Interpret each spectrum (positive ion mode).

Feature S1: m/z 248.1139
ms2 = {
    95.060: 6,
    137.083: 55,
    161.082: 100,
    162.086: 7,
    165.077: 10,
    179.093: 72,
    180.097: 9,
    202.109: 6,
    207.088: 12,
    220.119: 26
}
Best ion formula, uncertain: C11H14N5O2+. (p = 0.61). It comes off at 507 s.
Peak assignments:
220.119 C10H14N5O+ loss of CO
207.088 C9H11N4O2+ loss of C2H3N
202.109 C10H12N5+ loss of CH2O2
179.093 C8H11N4O+ loss of C3H3NO
165.077 C7H9N4O+ loss of C4H5NO
161.082 C8H9N4+ loss of C3H5NO2
137.083 C6H9N4+
95.060 C5H7N2+

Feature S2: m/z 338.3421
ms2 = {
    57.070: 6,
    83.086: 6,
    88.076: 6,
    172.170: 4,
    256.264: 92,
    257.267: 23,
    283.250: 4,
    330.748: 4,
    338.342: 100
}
Best ion formula, uncertain: C22H44NO+. This scan alone may not settle the call. (p = 0.84). It comes off at 507 s.
Structure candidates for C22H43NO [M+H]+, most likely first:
N-cyclohexylhexadecanamide, CCCCCCCCCCCCCCCC(=O)NC1CCCCC1 0.28
not listed 0.72
Peak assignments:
338.342 precursor
256.264 C16H34NO+ loss of C6H10
172.170 C10H22NO+
88.076 C4H10NO+
83.086 C6H11+
57.070 C4H9+

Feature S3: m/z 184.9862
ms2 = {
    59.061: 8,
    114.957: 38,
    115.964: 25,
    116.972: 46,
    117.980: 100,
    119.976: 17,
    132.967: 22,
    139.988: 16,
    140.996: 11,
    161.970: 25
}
Likely inorganic or metal-containing ion. This scan alone may not settle the call. (p = 0.78). It comes off at 507 s.

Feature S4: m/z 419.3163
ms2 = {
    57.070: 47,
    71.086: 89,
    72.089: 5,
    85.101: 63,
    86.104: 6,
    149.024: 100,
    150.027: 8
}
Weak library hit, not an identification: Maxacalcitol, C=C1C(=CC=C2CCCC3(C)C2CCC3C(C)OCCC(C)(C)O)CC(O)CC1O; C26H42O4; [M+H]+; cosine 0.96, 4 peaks. Tentative formulas, best first: C26H43O4+ (score 0.90, explains 79%). The first would be C26H42O4 as [M+H]+. Assuming C26H43O4+: main product ions: 149.024 C8H5O3+, 85.101 C6H13+, 71.086 C5H11+, 57.070 C4H9+. It comes off at 508 s.

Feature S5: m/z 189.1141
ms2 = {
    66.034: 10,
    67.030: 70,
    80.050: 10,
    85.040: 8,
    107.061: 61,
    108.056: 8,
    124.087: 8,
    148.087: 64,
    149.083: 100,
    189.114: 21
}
The ion is C10H13N4+. This scan alone may not settle the call. (p = 0.93). It comes off at 510 s.
Peak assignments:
189.114 precursor
149.083 C7H9N4+ loss of C3H4
148.087 C8H10N3+ loss of C2H3N
124.087 C6H10N3+ loss of C4H3N
108.056 C5H6N3+ loss of C5H7N
107.061 C6H7N2+ loss of C4H6N2
80.050 C5H6N+
67.030 C3H3N2+
66.034 C4H4N+

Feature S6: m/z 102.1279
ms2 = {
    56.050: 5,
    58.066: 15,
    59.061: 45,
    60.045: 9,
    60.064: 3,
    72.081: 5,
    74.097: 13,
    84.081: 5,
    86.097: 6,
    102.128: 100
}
Likely formula C6H15N ([M+H]+, ion C6H16N+). It comes off at 510 s.

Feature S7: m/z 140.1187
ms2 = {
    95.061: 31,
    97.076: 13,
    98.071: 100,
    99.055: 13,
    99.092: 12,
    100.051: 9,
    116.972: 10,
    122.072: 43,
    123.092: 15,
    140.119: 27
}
Likely formula C7H13N3 ([M+H]+, ion C7H14N3+). (p = 0.87). It comes off at 513 s.
Peak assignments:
140.119 precursor
123.092 C7H11N2+ loss of NH3
99.092 C5H11N2+ loss of C2H3N
98.071 C4H8N3+ loss of C3H6
97.076 C5H9N2+ loss of C2H5N
95.061 C5H7N2+ loss of C2H7N

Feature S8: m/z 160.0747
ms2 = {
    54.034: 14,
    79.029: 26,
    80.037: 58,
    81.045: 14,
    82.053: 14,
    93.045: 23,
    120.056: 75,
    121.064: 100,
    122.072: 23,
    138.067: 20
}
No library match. Formula: undetermined. Fragments with one fitting formula: 93.045 C5H5N2+, 54.034 C3H4N+. It comes off at 514 s.

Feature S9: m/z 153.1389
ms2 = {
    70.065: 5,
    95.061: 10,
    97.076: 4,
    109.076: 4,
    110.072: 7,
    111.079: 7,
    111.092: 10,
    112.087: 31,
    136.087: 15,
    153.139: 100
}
The ion is C9H17N2+. This scan alone may not settle the call. It comes off at 516 s.

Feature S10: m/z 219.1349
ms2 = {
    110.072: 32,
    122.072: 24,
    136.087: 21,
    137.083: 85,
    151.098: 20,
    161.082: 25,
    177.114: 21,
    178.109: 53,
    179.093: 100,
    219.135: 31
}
The ion is C10H15N6+. (p = 0.97). It comes off at 519 s.
Peak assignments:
219.135 precursor
178.109 C8H12N5+ loss of C2H3N
161.082 C8H9N4+ loss of C2H6N2
151.098 C7H11N4+ loss of C3H4N2
137.083 C6H9N4+ loss of C4H6N2
136.087 C7H10N3+ loss of C3H5N3
122.072 C6H8N3+ loss of C4H7N3
110.072 C5H8N3+

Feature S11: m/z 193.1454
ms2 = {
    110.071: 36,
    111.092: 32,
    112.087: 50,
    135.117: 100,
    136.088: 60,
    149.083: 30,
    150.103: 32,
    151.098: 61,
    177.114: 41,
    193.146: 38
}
Best ion formula, uncertain: C10H17N4+. This ion alone may not settle the call. (p = 0.65). It comes off at 519 s.
Peak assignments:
193.146 precursor
151.098 C7H11N4+ loss of C3H6
150.103 C8H12N3+ loss of C2H5N
149.083 C7H9N4+ loss of C3H8
136.088 C7H10N3+ loss of C3H7N
112.087 C5H10N3+ loss of C5H7N
111.092 C6H11N2+ loss of C4H6N2
110.071 C5H8N3+ loss of C5H9N

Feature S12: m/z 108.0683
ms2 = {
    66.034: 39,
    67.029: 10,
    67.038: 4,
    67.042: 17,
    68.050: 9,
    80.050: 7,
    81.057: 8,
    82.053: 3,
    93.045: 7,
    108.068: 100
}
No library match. Formula: undetermined. Neutral losses: HCN to 81.057. Fragments with one fitting formula: 93.045 C5H5N2+, 80.050 C5H6N+, 68.050 C4H6N+, 67.029 C3H3N2+, 66.034 C4H4N+. It comes off at 524 s.

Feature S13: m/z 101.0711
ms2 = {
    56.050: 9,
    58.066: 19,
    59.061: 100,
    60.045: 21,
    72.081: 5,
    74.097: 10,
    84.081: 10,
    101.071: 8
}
Likely formula C4H8N2O ([M+H]+, ion C4H9N2O+). (p = 0.81). It comes off at 524 s.
Peak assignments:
101.071 precursor
60.045 C2H6NO+ loss of C2H3N
59.061 C2H7N2+ loss of C2H2O
58.066 C3H8N+ loss of HNCO
56.050 C3H6N+ loss of CH3NO

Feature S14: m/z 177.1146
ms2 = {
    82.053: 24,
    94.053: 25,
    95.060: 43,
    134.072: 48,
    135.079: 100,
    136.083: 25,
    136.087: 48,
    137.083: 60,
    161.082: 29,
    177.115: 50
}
Best ion formula, uncertain: C9H13N4+. This scan alone may not settle the call. (p = 0.79). It comes off at 526 s.
Peak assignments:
177.115 precursor
161.082 C8H9N4+ loss of CH4
137.083 C6H9N4+ loss of C3H4
136.087 C7H10N3+ loss of C2H3N
135.079 C7H9N3+•
134.072 C7H8N3+ loss of C2H5N
95.060 C5H7N2+ loss of C4H6N2
94.053 C5H6N2+•

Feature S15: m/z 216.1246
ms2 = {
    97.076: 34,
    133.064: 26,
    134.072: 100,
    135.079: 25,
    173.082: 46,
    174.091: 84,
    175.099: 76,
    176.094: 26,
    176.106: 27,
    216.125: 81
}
Best ion formula, uncertain: C11H14N5+. This spectrum alone may not be enough to confirm it. (p = 0.78). It comes off at 526 s.
Peak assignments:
216.125 precursor
176.106 C9H12N4+•
175.099 C9H11N4+ loss of C2H3N
174.091 C9H10N4+•
173.082 C9H9N4+ loss of C2H5N
135.079 C7H9N3+•
134.072 C7H8N3+ loss of C4H6N2
133.064 C7H7N3+•
97.076 C5H9N2+

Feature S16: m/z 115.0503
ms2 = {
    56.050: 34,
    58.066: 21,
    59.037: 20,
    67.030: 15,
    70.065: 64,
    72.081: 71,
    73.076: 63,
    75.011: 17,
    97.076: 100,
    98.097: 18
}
Best ion formula, uncertain: C4H7N2O2+. This spectrum alone may not be enough to confirm it. Much of the strong signal is not assigned to this ion. It comes off at 529 s.

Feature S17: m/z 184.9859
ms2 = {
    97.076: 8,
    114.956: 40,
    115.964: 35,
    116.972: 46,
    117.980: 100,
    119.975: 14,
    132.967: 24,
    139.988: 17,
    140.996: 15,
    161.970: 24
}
Likely inorganic or metal-containing ion. This scan alone may not settle the call. (p = 0.78). It comes off at 529 s.

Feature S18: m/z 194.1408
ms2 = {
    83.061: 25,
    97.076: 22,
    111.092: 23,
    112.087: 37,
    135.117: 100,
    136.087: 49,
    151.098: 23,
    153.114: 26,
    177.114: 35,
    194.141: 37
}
The ion is C9H16N5+. This ion alone may not settle the call. (p = 0.92). It comes off at 530 s.
Peak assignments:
194.141 precursor
153.114 C7H13N4+ loss of C2H3N
151.098 C7H11N4+ loss of C2H5N
136.087 C7H10N3+ loss of C2H6N2
112.087 C5H10N3+ loss of C4H6N2
111.092 C6H11N2+ loss of C3H5N3
97.076 C5H9N2+ loss of C4H7N3
83.061 C4H7N2+

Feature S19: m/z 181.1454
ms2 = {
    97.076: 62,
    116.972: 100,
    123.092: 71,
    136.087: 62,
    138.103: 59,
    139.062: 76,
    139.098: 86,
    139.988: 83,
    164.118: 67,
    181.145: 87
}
The ion is C9H17N4+. This scan alone may not settle the call. (p = 0.96). It comes off at 531 s.
Peak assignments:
181.145 precursor
164.118 C9H14N3+ loss of NH3
139.098 C6H11N4+ loss of C3H6
138.103 C7H12N3+ loss of C2H5N
136.087 C7H10N3+ loss of C2H7N
123.092 C7H11N2+ loss of C2H6N2
97.076 C5H9N2+ loss of C4H8N2

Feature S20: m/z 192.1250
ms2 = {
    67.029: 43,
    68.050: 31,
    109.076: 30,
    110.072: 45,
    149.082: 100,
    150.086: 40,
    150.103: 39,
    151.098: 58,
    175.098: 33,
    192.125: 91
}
Best ion formula, uncertain: C9H14N5+. (p = 0.88). It comes off at 531 s.
Peak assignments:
192.125 precursor
175.098 C9H11N4+ loss of NH3
151.098 C7H11N4+ loss of C2H3N
150.103 C8H12N3+ loss of CH2N2
149.082 C7H9N4+ loss of C2H5N
110.072 C5H8N3+ loss of C4H6N2
109.076 C6H9N2+ loss of C3H5N3
68.050 C4H6N+
67.029 C3H3N2+

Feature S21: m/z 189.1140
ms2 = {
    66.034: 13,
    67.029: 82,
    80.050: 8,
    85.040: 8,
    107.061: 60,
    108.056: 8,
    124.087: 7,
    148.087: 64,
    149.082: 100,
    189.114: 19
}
Best ion formula, uncertain: C10H13N4+. (p = 0.69). It comes off at 532 s.
Peak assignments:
189.114 precursor
149.082 C7H9N4+ loss of C3H4
148.087 C8H10N3+ loss of C2H3N
124.087 C6H10N3+ loss of C4H3N
108.056 C5H6N3+ loss of C5H7N
107.061 C6H7N2+ loss of C4H6N2
80.050 C5H6N+
67.029 C3H3N2+
66.034 C4H4N+

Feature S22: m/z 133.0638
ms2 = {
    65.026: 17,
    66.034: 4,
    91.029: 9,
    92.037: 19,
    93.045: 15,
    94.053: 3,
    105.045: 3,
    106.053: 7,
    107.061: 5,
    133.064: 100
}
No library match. Formula: undetermined. Neutral losses: HCN to 106.053. Fragments with one fitting formula: 105.045 C6H5N2+, 93.045 C5H5N2+, 91.029 C5H3N2+, 66.034 C4H4N+. It comes off at 534 s.

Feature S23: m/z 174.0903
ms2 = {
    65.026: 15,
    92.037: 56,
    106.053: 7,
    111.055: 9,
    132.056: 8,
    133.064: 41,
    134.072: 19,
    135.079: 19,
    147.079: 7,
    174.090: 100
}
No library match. Formula: undetermined. Neutral losses: HCN to 147.079. Fragments with one fitting formula: 134.072 C7H8N3+, 132.056 C7H6N3+. It comes off at 536 s.

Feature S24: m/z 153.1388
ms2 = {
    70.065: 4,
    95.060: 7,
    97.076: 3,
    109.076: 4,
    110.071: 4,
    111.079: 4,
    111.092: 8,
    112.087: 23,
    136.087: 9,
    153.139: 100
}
The ion is C9H17N2+. It comes off at 537 s.

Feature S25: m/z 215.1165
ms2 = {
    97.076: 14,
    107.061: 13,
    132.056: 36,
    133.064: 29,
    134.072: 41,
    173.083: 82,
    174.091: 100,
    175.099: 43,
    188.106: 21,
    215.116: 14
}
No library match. Formula: undetermined. Neutral losses: HCN to 188.106. Fragments with one fitting formula: 107.061 C6H7N2+, 97.076 C5H9N2+. It comes off at 537 s.

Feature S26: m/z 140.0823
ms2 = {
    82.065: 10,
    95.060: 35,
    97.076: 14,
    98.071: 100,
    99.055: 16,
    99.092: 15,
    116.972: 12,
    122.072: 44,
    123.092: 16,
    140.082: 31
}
Likely formula C6H9N3O ([M+H]+, ion C6H10N3O+). (p = 0.84). It comes off at 538 s.
Peak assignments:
140.082 precursor
122.072 C6H8N3+ loss of H2O
99.055 C4H7N2O+ loss of C2H3N
98.071 C4H8N3+ loss of C2H2O
97.076 C5H9N2+ loss of HNCO
95.060 C5H7N2+ loss of CH3NO
82.065 C5H8N+ loss of CH2N2O

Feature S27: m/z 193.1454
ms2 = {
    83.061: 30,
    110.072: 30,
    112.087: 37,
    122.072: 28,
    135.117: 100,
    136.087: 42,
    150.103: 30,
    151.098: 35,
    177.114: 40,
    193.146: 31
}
Best ion formula, uncertain: C10H17N4+. This spectrum alone may not be enough to confirm it. (p = 0.67). It comes off at 541 s.
Peak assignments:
193.146 precursor
151.098 C7H11N4+ loss of C3H6
150.103 C8H12N3+ loss of C2H5N
136.087 C7H10N3+ loss of C3H7N
122.072 C6H8N3+ loss of C4H9N
112.087 C5H10N3+ loss of C5H7N
110.072 C5H8N3+ loss of C5H9N
83.061 C4H7N2+

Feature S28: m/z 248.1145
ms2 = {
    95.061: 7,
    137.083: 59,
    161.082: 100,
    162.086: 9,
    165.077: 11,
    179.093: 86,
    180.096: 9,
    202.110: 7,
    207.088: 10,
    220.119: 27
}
Best ion formula, uncertain: C11H14N5O2+. (p = 0.61). It comes off at 542 s.
Peak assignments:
220.119 C10H14N5O+ loss of CO
207.088 C9H11N4O2+ loss of C2H3N
202.110 C10H12N5+ loss of CH2O2
179.093 C8H11N4O+ loss of C3H3NO
165.077 C7H9N4O+ loss of C4H5NO
161.082 C8H9N4+ loss of C3H5NO2
137.083 C6H9N4+
95.061 C5H7N2+

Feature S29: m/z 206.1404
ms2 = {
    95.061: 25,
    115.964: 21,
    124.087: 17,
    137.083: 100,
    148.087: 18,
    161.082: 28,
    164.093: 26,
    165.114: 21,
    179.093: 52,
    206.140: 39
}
Best ion formula, uncertain: C10H16N5+. (p = 0.68). It comes off at 543 s.
Peak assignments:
206.140 precursor
165.114 C8H13N4+ loss of C2H3N
164.093 C7H10N5+ loss of C3H6
161.082 C8H9N4+ loss of C2H7N
148.087 C8H10N3+ loss of C2H6N2
137.083 C6H9N4+ loss of C4H7N
124.087 C6H10N3+ loss of C4H6N2
95.061 C5H7N2+

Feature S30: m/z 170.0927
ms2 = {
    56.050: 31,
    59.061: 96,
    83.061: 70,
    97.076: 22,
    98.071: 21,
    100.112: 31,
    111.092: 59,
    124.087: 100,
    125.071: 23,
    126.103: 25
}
Likely formula C7H11N3O2 ([M+H]+, ion C7H12N3O2+). (p = 0.79). It comes off at 544 s.
Structure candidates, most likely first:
1-Methyl-L-histidine, Cn1cnc(CC(N)C(=O)O)c1 as [M+H]+ 0.06
3-methylhistidine, C[n+]1c[nH]cc1CC(N)C(=O)O as [M+H]+ 0.06
2-(1H-imidazol-5-ylmethylamino)propanoic acid, CC(NCc1cnc[nH]1)C(=O)O as [M+H]+ 0.04
not listed 0.84
Peak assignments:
126.103 C6H12N3+ loss of CO2
125.071 C6H9N2O+ loss of CH3NO
124.087 C6H10N3+ loss of CH2O2
111.092 C6H11N2+ loss of CHNO2
98.071 C4H8N3+ loss of C3H4O2
97.076 C5H9N2+ loss of C2H3NO2
83.061 C4H7N2+ loss of C3H5NO2
59.061 C2H7N2+
56.050 C3H6N+

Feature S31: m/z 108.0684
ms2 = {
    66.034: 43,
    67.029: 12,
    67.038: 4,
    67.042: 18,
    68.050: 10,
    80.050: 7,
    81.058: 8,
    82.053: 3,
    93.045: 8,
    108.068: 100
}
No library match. Formula: undetermined. Neutral losses: HCN to 81.058. Fragments with one fitting formula: 93.045 C5H5N2+, 80.050 C5H6N+, 68.050 C4H6N+, 67.029 C3H3N2+, 66.034 C4H4N+. It comes off at 546 s.

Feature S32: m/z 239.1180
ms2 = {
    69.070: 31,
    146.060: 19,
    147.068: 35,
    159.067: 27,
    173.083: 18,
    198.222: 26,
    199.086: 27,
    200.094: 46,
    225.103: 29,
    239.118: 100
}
Best ion formula, uncertain: C15H15N2O+. This spectrum alone may not be enough to confirm it. It comes off at 547 s.

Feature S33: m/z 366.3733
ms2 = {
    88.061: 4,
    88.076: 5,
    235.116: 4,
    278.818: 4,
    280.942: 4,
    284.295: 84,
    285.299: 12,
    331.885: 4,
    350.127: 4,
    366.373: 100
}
Best ion formula, uncertain: C24H48NO+. This scan alone may not settle the call. (p = 0.84). It comes off at 548 s.
Peak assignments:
366.373 precursor
284.295 C18H38NO+ loss of C6H10
88.076 C4H10NO+

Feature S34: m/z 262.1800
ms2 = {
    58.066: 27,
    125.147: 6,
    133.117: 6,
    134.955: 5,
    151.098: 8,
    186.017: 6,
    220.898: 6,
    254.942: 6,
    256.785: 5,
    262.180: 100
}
Best ion formula, uncertain: C16H24NO2+. It comes off at 548 s.

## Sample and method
Sample origin: Rattus norvegicus
Acquired on: Q Exactive
Sex: female
Time: baseline
Study: Nicotine Feeding Response Metabolomics
Repository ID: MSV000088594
